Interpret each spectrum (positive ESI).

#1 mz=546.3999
546.399 ... 645
543.634 ... 128
530.373 ... 242
529.373 ... 999 "C29H53O8+"
471.292 ... 320
451.225 ... 161
411.272 ... 214
403.232 ... 150 "C20H35O8+"
291.231 ... 439 "C19H31O2+"
231.211 ... 299 "C17H27+"
177.106 ... 154
165.091 ... 249 "C10H13O2+"
133.082 ... 114
121.100 ... 152 "C9H13+"
121.063 ... 161
91.054 ... 126 "C7H7+"
89.059 ... 358
85.099 ... 114
-> Best ion formula, uncertain: C29H56NO8+. Elutes at 6.5 min.
Candidates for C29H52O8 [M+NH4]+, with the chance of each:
CCCCCCCCCc1ccc(OCCOCCOCCOCCOCCOCCOCCO)cc1, p=20%
CCCCCCCCOCCOCCOCCOCCOCCOCCOCCOCc1ccccc1, p=6%
CCCCCCCCCOCCOCCOCCOCCOCCOCCOCCOc1ccccc1, p=4%
not listed, p=70%

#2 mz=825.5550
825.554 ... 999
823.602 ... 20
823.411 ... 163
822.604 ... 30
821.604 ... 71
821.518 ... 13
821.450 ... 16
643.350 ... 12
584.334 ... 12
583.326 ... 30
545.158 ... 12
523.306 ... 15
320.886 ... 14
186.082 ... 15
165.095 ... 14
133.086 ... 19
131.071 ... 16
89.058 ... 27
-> Best ion formula, uncertain: C40H82NaO15+. This ion alone may not settle the call. Elutes at 6.6 min.

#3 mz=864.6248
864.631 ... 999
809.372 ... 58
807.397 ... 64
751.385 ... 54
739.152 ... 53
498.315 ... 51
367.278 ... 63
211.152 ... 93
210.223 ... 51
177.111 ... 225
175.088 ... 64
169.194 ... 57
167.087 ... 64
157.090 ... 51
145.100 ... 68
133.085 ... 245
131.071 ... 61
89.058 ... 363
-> By mass alone: 145.100 C11H13+, 131.071 C6H11O3+. Elutes at 6.6 min.

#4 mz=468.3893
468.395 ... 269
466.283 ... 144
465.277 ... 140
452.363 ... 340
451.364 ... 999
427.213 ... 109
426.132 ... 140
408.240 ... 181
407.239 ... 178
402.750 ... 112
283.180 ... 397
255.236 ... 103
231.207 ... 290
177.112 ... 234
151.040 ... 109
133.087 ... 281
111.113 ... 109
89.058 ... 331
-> Best ion formula, uncertain: C24H54NO7+. Elutes at 6.7 min.

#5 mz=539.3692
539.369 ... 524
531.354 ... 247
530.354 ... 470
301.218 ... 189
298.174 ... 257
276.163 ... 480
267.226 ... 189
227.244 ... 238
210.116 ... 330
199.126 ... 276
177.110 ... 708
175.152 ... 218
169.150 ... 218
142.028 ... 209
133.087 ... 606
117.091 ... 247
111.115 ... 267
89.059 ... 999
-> By mass alone: 89.059 C4H9O2+. Possible markers: 89.059 (polyethylene glycol unit). Elutes at 6.8 min.

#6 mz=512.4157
512.417 ... 999 "C26H58NO8+ (precursor)"
497.399 ... 87
496.395 ... 306
495.388 ... 925 "C26H55O8+"
327.202 ... 236 "C14H31O8+"
257.247 ... 40 "C16H33O2+"
221.140 ... 48
213.210 ... 37
177.113 ... 217
169.195 ... 57 "C12H25+"
144.075 ... 43
142.024 ... 102
133.085 ... 414 "C6H13O3+"
103.039 ... 53 "C4H7O3+"
90.063 ... 39
89.058 ... 266
87.042 ... 50
85.102 ... 53 "C6H13+"
-> [M+NH4]+ of C26H54O8; a weak lead is Dodecylheptaglycol, CCCCCCCCCCCCOCCOCCOCCOCCOCCOCCOCCO or something close to it. Elutes at 6.7 min.
Candidates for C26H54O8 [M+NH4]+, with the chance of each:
Dodecylheptaglycol, CCCCCCCCCCCCOCCOCCOCCOCCOCCOCCOCCO, p=67%
not listed, p=33%

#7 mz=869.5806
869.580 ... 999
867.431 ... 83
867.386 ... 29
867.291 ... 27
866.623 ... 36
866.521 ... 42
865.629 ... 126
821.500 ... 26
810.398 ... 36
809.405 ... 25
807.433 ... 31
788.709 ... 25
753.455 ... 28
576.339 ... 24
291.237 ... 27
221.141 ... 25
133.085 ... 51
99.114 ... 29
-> Best ion formula, uncertain: C42H86NaO16+. This ion alone may not settle the call. Elutes at 6.6 min.

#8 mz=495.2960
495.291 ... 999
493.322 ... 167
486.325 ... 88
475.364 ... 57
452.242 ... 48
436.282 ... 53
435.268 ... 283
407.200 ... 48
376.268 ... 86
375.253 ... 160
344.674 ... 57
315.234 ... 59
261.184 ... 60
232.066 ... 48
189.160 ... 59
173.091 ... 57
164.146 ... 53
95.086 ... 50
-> Best ion formula, uncertain: C27H43O8+. This scan alone may not settle the call. Elutes at 6.8 min.

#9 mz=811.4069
811.406 ... 999 "C39H64NaO16+ (precursor)"
809.434 ... 143
808.520 ... 44
808.407 ... 53
752.383 ... 78
751.381 ... 218 "C37H60NaO14+"
691.368 ... 150
689.387 ... 44
631.343 ... 52 "C33H52NaO10+"
629.351 ... 47
571.326 ... 104 "C31H48NaO8+"
452.285 ... 47
437.207 ... 44
264.272 ... 65
184.073 ... 50 "C9H12O4+•"
145.100 ... 47 "C11H13+"
135.114 ... 43
89.061 ... 81
-> Best ion formula, uncertain: C39H64NaO16+. This scan alone may not settle the call. Elutes at 6.6 min.

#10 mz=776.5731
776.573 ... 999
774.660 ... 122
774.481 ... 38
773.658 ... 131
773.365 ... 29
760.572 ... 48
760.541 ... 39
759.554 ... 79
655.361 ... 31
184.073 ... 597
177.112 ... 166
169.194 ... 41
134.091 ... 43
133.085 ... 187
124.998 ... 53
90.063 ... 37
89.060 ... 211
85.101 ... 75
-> By mass alone: 169.194 C12H25+, 89.060 C4H9O2+, 85.101 C6H13+. Possible markers: 89.060 (polyethylene glycol unit). Elutes at 6.6 min.

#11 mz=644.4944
644.495 ... 999 "C32H70NO11+ (precursor)"
641.393 ... 40
641.338 ... 26
628.471 ... 111
627.471 ... 234
459.285 ... 43
301.270 ... 34
257.250 ... 49
221.134 ... 50
213.223 ... 22
210.124 ... 25
177.112 ... 135
173.133 ... 19 "C13H17+"
135.099 ... 22
133.087 ... 273 "C6H13O3+"
111.117 ... 19 "C8H15+"
89.059 ... 189 "C4H9O2+"
85.100 ... 52 "C6H13+"
-> [M+NH4]+ of C32H66O11; a weak lead is CCCCCCCCCCCCOCCOCCOCCOCCOCCOCCOCCOCCOCCOCCO or something close to it. This scan alone may not settle the call. Elutes at 6.6 min.
Candidates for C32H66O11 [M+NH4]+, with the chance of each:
CCCCCCCCCCCCOCCOCCOCCOCCOCCOCCOCCOCCOCCOCCO, p=62%
not listed, p=38%

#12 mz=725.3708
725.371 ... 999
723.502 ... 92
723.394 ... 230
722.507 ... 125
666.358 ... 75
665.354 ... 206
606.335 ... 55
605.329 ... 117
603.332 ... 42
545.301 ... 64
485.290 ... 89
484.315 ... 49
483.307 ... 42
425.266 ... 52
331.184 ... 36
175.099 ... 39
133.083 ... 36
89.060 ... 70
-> Best ion formula, uncertain: C35H58NaO14+. This scan alone may not settle the call. Elutes at 6.5 min.

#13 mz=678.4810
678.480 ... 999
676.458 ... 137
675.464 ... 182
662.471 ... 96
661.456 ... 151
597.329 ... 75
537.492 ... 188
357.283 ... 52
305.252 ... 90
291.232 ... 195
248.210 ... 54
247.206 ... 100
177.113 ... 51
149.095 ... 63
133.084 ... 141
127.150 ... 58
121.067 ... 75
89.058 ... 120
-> Ion formula C35H68NO11+; adduct and structure open. This scan alone may not settle the call. Elutes at 6.5 min.

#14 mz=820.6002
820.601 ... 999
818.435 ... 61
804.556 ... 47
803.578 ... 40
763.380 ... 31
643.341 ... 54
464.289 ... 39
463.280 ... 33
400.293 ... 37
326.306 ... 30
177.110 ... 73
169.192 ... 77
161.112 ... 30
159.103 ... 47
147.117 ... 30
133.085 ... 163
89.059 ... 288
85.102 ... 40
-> Best ion formula, uncertain: C40H86NO15+. Elutes at 6.6 min.

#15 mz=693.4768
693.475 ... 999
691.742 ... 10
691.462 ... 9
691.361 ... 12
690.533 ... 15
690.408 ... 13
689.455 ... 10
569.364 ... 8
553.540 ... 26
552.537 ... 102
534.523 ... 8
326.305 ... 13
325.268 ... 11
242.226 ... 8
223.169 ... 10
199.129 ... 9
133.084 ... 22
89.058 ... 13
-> Best ion formula, uncertain: C34H70NaO12+. This ion alone may not settle the call. Elutes at 6.6 min.

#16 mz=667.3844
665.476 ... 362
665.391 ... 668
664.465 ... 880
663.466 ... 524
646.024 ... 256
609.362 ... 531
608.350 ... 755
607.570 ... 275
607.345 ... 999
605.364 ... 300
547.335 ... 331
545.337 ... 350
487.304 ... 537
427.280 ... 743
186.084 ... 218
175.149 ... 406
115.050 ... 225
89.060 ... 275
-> By mass alone: 89.060 C4H9O2+. Possible markers: 89.060 (polyethylene glycol unit). Elutes at 6.7 min.

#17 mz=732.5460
732.548 ... 999 "C36H78NO13+ (precursor)"
729.446 ... 46
725.448 ... 19
716.518 ... 32 "C35H74NO13+"
715.522 ... 131 "C36H75O13+"
440.733 ... 20
283.180 ... 22
257.248 ... 25 "C16H33O2+"
221.145 ... 24
184.076 ... 37 "C12H10NO+"
177.113 ... 92
175.097 ... 21 "C8H15O4+"
169.195 ... 38 "C12H25+"
134.087 ... 30
133.086 ... 219 "C6H13O3+"
90.061 ... 27
89.060 ... 310 "C4H9O2+"
87.044 ... 76 "C4H7O2+"
-> [M+NH4]+ of C36H74O13; a weak lead is CCCCCCCCCCCCOCCOCCOCCOCCOCCOCCOCCOCCOCCOCCOCCOCCO or something close to it. Likely class: Organooxygen compounds. Elutes at 6.6 min.
Candidates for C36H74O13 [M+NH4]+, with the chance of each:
CCCCCCCCCCCCOCCOCCOCCOCCOCCOCCOCCOCCOCCOCCOCCOCCO, p=42%
not listed, p=58%

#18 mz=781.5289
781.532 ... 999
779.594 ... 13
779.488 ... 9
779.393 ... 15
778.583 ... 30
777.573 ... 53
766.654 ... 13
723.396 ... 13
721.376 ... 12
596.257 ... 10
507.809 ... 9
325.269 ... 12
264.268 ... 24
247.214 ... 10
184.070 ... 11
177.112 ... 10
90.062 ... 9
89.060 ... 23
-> Best ion formula, uncertain: C38H78NaO14+. This ion alone may not settle the call. Elutes at 6.6 min.

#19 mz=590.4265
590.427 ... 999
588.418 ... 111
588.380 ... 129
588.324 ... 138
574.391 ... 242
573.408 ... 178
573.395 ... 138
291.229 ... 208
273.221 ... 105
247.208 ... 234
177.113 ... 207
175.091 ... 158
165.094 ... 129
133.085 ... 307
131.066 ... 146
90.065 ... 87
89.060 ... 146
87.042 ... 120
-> Ion formula C31H60NO9+; adduct and structure open. Elutes at 6.5 min.

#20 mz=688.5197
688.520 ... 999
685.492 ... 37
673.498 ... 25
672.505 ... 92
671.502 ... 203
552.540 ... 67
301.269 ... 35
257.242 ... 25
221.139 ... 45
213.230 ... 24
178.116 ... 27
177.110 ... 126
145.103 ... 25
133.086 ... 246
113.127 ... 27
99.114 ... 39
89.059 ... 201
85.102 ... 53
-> Ion formula C34H74NO12+; adduct and structure open. This scan alone may not settle the call. Elutes at 6.6 min.

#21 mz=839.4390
839.441 ... 999 "C41H68NaO16+ (precursor)"
837.466 ... 282
836.585 ... 58
836.466 ... 86
780.424 ... 96
779.416 ... 218 "C39H64NaO14+"
777.435 ... 82 "C40H66NaO13+"
720.393 ... 75
720.119 ... 43
719.397 ... 60
715.410 ... 43
659.377 ... 46 "C35H56NaO10+"
599.361 ... 107 "C28H55O13+"
540.348 ... 66
539.335 ... 97 "C31H48NaO6+"
537.354 ... 72 "C32H50NaO5+"
479.311 ... 62 "C29H44NaO4+"
291.234 ... 63
-> Best ion formula, uncertain: C41H68NaO16+. This scan alone may not settle the call. Elutes at 6.8 min.

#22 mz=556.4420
556.442 ... 999 "C28H62NO9+ (precursor)"
554.293 ... 68
553.301 ... 48
541.423 ... 64
540.421 ... 163
539.416 ... 587 "C28H59O9+"
495.388 ... 36 "C26H55O8+"
371.228 ... 46 "C16H35O9+"
241.215 ... 42 "C15H29O2+"
221.138 ... 50 "C10H21O5+"
213.221 ... 56 "C14H29O+"
177.108 ... 43
169.198 ... 57
134.088 ... 26
133.086 ... 269 "C6H13O3+"
99.116 ... 48 "C7H15+"
89.060 ... 298 "C4H9O2+"
85.101 ... 31 "C6H13+"
-> [M+NH4]+ of C28H58O9; a weak lead is Octaethylene glycol monododecyl ether, CCCCCCCCCCCCOCCOCCOCCOCCOCCOCCOCCOCCO or something close to it. Elutes at 6.7 min.
Candidates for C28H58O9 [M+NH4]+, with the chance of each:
Octaethylene glycol monododecyl ether, CCCCCCCCCCCCOCCOCCOCCOCCOCCOCCOCCOCCO, p=61%
not listed, p=39%

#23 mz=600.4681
600.471 ... 999 "C30H66NO10+ (precursor)"
585.461 ... 29
584.448 ... 174
583.441 ... 375 "C30H63O10+"
539.418 ... 27
415.245 ... 38
257.245 ... 54 "C16H33O2+"
221.139 ... 26 "C10H21O5+"
199.132 ... 25 "C11H19O3+"
177.110 ... 84
161.118 ... 29
134.091 ... 27
133.086 ... 271 "C6H13O3+"
127.146 ... 30
117.090 ... 68
113.130 ... 25
99.118 ... 50
89.059 ... 229 "C4H9O2+"
-> [M+NH4]+ of C30H62O10; a weak lead is Polidocanol, CCCCCCCCCCCCOCCOCCOCCOCCOCCOCCOCCOCCOCCO or something close to it. This scan alone may not settle the call. Elutes at 6.6 min.
Candidates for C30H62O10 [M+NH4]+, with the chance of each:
Polidocanol, CCCCCCCCCCCCOCCOCCOCCOCCOCCOCCOCCOCCOCCO, p=58%
not listed, p=42%

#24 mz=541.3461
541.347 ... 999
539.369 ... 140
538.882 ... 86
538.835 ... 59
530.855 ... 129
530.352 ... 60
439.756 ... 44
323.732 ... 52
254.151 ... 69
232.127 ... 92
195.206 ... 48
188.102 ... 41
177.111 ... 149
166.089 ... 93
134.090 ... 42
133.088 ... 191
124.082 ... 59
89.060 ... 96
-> By mass alone: 89.060 C4H9O2+. Possible markers: 89.060 (polyethylene glycol unit). Elutes at 6.8 min.

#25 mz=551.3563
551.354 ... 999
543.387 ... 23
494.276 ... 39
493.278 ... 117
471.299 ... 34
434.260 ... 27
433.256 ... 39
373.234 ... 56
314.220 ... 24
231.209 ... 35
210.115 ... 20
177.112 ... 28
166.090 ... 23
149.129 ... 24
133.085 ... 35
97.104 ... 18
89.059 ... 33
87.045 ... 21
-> By mass alone: 89.059 C4H9O2+. Possible markers: 89.059 (polyethylene glycol unit). Elutes at 6.5 min.

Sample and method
Sample origin: Homo sapiens
Mass spectrometer: maXis
Study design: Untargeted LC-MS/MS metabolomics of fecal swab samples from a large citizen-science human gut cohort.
Run details: clinical group: unhealthy (not otherwise specified); extract: 90% ethanol, resuspended in 50% methanol; material: feces
Dataset: AmericanGut3K dataset
